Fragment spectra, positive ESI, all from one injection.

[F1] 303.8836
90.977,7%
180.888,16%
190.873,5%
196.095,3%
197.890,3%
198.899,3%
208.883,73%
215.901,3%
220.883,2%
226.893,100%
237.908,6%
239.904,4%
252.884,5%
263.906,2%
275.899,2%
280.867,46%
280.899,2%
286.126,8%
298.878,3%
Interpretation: Likely inorganic or metal-containing ion. RT = 143 s

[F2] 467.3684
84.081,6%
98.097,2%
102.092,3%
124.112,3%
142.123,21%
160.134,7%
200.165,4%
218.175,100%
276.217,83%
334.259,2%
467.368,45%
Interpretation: Ion formula probably C23H51N2O7+. RT = 143 s.
Annotated peaks: 467.368: precursor; 276.217: C14H30NO4+ (C9H21NO3 lost); 218.175: C11H24NO3+; 200.165: C11H22NO2+; 160.134: C8H18NO2+; 142.123: C8H16NO+; 84.081: C5H10N+

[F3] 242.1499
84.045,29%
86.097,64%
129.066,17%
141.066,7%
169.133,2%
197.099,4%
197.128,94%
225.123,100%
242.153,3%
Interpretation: [M+H]+ of C11H19N3O3; a weak lead is CC(C)CC1NC(=O)C(CCC(N)=O)NC1=O or something close to it. RT = 144 s.
Annotated peaks: 225.123: C11H17N2O3+ (NH3 lost); 197.128: C10H17N2O2+ (CH3NO lost); 141.066: C6H9N2O2+ (C5H11NO lost); 129.066: C5H9N2O2+ (C6H11NO lost); 86.097: C5H12N+ (C6H8N2O3 lost); 84.045: C4H6NO+ (C7H14N2O2 lost)
Possible structures for C11H19N3O3 [M+H]+ (probability): CC(C)CC1NC(=O)C(CCC(N)=O)NC1=O (64%); 3-(5-butan-2-yl-3,6-dioxopiperazin-2-yl)propanamide, CCC(C)C1NC(=O)C(CCC(N)=O)NC1=O (in silico) (3%); not listed (33%)

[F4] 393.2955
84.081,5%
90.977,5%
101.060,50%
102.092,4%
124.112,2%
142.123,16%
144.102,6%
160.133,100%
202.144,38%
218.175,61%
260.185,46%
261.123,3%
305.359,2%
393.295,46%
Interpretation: By mass alone: 142.123 C8H16NO+, 101.060 C5H9O2+. Tentative formulas, best first: C19H41N2O6+ 0.44. RT = 145 s

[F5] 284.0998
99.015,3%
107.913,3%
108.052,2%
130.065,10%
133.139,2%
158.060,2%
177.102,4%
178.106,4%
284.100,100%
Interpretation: C13H15N3NaO3+; most likely C13H15N3O3 as [M+Na]+. No structure assigned. Another ion of the same compound would help confirm this. RT = 146 s.
Annotated peaks: 284.100: precursor; 177.102: C10H13N2O+ (C3H2NNaO2 lost); 158.060: C10H8NO+ (C3H7N2NaO2 lost); 130.065: C9H8N+ (C4H7N2NaO3 lost); 108.052: C3H7N3Na+ (C10H8O3 lost)

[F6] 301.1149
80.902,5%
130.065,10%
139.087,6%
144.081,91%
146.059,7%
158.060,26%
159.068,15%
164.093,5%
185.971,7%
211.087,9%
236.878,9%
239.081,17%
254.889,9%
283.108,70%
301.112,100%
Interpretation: By mass alone: 144.081 C10H10N+, 139.087 C7H11N2O+, 130.065 C9H8N+. RT = 147 s

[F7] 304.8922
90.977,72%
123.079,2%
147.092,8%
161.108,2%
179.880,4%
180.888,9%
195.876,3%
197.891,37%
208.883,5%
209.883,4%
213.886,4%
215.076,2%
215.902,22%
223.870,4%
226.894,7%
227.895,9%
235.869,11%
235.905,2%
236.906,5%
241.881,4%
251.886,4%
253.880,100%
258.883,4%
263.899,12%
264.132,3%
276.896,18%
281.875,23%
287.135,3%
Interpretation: Likely inorganic or metal-containing ion. RT = 148 s

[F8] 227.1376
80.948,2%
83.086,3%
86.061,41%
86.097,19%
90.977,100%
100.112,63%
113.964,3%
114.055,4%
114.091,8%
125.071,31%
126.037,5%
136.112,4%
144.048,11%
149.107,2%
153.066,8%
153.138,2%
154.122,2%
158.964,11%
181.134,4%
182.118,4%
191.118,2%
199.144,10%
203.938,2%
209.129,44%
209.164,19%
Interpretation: By mass alone: 125.071 C6H9N2O+, 114.091 C6H12NO+, 100.112 C6H14N+, 86.097 C5H12N+, 86.061 C4H8NO+. Possible markers: 86.097 (leucine or isoleucine immonium). RT = 148 s

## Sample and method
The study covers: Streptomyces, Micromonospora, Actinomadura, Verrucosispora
Mass spectrometer: Q Exactive
Material: bacterial culture crude extract
Extract: ethyl acetate
Medium: medium A1
Method: Q Exactive, C18, positive mode
Time: 7 days
Strain: PTE-020
Study: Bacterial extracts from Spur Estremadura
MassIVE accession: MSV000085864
